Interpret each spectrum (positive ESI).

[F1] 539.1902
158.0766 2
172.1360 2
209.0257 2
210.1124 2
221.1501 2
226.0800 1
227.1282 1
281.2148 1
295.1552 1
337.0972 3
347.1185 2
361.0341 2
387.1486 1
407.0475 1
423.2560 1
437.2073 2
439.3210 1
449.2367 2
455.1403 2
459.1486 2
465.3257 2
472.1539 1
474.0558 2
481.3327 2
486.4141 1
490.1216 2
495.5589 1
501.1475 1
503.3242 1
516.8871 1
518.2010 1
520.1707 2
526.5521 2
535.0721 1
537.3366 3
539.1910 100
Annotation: The ion is C27H32NaO10+. This ion alone may not settle the call. Eluted at 262 s.

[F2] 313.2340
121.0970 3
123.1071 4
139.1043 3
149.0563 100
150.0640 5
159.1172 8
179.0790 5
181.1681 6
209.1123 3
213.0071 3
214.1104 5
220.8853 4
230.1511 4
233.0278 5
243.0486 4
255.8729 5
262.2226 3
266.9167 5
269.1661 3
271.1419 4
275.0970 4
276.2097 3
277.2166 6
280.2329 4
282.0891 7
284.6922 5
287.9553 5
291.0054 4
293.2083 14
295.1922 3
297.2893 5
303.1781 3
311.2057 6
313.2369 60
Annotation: The ion is C18H33O4+. A better scan would help confirm this. Some main peaks are unassigned, so the spectrum may be mixed. Eluted at 258 s.

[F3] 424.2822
81.0629 3
98.9669 2
112.9884 2
120.0575 3
134.1140 4
136.9169 4
142.0229 3
147.1151 2 C11H15+
151.1109 4 C10H15O+
155.0133 5
163.1525 5
181.0223 2
198.0426 2
237.0439 3
252.2698 45 C17H34N+
253.2664 4
253.2872 4 C18H37+
261.1784 2
270.2781 20 C17H36NO+
271.2735 2
297.1607 2
302.2328 3
317.1783 2
340.1209 2
350.2475 8 C17H37NO4P+ (loss of C3H6O2)
357.6571 3
365.1363 3
374.3308 2
381.7279 3
383.2520 2 C18H40O6P+ (loss of C2H3N)
387.0513 2
403.0627 3
406.2729 7 C20H41NO5P+ (loss of H2O)
407.2770 7
416.2258 4
424.2838 100 C20H43NO6P+ (precursor)
Annotation: Ion formula probably C20H43NO6P+. Eluted at 256 s.

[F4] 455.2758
81.0671 5
83.0810 4
97.0973 7
98.9782 8
125.1326 4 C9H17+
132.9592 3
151.1450 3
155.0092 100 C3H8O5P+
156.0100 5
159.0052 3
159.1174 3
173.0183 48
203.1803 3
207.2084 5 C15H27+
218.1227 3
218.9413 6
222.9888 4
229.0469 39
230.0280 4
269.1862 3
271.2171 3
283.2611 11 C18H35O2+
291.2195 4
299.2388 3
313.3250 4
329.9925 4
332.2787 3
337.1123 3
353.1393 3
366.2625 4
379.1884 4
381.2434 19
382.2410 4
437.3026 4
453.2996 24
455.2787 48 C21H44O8P+ (precursor)
Annotation: Tentatively the lipid LPG O-15:1 (C21H43O8P, [M+H]+). Eluted at 264 s.

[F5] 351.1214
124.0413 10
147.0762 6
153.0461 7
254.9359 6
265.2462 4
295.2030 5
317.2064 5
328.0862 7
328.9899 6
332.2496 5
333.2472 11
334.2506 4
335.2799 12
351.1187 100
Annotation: The ion is C19H20NaO5+. This ion alone may not settle the call. Eluted at 262 s.

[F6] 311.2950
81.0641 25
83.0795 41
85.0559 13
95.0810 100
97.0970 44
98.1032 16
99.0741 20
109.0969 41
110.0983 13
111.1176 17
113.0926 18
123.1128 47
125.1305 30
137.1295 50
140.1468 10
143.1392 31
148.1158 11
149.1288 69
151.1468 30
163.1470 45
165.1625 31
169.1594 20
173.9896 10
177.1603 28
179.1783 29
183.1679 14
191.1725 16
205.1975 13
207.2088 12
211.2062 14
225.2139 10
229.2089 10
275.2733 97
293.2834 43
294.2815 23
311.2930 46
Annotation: Ion formula probably C20H39O2+. Some main peaks are unassigned, so the spectrum may be mixed. Eluted at 281 s.

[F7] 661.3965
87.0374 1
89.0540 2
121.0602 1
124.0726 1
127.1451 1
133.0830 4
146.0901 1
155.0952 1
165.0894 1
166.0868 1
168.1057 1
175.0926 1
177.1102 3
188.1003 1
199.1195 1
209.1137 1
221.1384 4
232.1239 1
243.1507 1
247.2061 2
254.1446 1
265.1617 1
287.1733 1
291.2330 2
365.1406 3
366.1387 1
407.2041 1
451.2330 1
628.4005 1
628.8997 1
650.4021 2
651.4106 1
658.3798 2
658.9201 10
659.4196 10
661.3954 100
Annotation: Ion formula probably C30H61O15+. Eluted at 277 s.

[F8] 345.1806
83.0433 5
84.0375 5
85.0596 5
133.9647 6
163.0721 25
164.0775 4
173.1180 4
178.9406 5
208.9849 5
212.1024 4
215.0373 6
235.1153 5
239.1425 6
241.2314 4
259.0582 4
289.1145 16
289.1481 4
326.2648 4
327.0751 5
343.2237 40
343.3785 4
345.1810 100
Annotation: Ion formula probably C19H25N2O4+. A better scan would help confirm this. Eluted at 263 s.

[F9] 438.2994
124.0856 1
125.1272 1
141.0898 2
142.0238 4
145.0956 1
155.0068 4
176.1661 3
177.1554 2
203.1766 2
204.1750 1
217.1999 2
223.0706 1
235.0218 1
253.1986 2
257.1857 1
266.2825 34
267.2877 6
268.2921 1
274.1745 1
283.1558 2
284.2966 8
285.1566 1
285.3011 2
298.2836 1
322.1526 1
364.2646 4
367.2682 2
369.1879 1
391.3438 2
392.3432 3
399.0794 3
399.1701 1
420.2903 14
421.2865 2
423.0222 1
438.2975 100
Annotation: C21H45NO6P+; most likely C21H44NO6P as [M+H]+. No structure assigned. Eluted at 267 s.

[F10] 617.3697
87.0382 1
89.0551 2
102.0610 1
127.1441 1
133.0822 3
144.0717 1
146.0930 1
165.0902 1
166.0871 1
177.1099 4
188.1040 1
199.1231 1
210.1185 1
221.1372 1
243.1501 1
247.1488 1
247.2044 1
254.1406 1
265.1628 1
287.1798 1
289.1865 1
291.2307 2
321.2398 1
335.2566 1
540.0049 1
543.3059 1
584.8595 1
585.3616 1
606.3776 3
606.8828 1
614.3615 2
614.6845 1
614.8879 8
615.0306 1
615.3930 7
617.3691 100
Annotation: Ion formula probably C28H57O14+. A better scan would help confirm this. Eluted at 278 s.

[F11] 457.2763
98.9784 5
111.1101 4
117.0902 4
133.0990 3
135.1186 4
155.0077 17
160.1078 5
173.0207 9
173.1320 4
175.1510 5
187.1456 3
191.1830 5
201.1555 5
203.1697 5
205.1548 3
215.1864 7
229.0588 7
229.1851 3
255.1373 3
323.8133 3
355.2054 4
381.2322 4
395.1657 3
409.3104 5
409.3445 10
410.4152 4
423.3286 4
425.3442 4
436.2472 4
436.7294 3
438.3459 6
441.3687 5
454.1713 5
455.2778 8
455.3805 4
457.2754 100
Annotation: Ion formula probably C22H42NaO8+. This ion alone may not settle the call. Eluted at 270 s.

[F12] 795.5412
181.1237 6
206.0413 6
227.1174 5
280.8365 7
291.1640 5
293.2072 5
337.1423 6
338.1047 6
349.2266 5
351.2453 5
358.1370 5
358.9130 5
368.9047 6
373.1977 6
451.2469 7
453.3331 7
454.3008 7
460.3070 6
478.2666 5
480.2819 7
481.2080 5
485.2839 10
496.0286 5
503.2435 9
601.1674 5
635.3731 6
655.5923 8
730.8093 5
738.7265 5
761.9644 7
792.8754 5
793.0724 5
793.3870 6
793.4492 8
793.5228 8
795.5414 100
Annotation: Ion formula probably C39H80NaO14+. This ion alone may not settle the call. Eluted at 265 s.

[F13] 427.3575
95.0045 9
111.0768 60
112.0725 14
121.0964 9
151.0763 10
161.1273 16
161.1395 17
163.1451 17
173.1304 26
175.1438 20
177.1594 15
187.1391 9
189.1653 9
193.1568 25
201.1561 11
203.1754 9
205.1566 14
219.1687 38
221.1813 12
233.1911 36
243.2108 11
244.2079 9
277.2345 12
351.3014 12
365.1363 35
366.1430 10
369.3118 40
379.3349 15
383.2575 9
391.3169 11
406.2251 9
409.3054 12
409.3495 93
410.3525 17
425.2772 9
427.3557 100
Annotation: Ion formula probably C29H47O2+. Eluted at 270 s.

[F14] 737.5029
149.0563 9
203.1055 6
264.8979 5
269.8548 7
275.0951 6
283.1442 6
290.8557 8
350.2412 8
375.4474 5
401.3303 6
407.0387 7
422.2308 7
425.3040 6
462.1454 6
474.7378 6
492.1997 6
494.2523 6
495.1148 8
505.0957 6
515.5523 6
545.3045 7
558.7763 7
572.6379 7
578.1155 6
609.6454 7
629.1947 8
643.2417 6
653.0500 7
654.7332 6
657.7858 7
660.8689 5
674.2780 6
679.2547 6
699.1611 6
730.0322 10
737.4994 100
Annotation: Ion formula probably C36H74NaO13+. This ion alone may not settle the call. Eluted at 256 s.

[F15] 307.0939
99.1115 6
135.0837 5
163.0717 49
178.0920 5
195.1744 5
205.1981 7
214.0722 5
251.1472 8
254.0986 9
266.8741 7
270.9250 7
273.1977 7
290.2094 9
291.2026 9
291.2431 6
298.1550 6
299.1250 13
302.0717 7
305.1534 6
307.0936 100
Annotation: Ion formula probably C17H16NaO4+. A better scan would help confirm this. Eluted at 263 s.

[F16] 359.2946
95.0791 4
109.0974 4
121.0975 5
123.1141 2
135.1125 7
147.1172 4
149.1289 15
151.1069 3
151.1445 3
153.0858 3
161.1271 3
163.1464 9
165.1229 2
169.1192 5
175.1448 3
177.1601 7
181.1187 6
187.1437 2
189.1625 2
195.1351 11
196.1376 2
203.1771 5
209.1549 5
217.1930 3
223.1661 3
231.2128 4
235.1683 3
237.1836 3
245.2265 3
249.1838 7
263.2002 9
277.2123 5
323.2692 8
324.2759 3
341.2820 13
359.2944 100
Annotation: The ion is C24H39O2+. Eluted at 279 s.

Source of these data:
Sample origin: Homo sapiens
MS platform: maXis
Clinical group: healthy
Material: feces
Title: DrugMetabolism
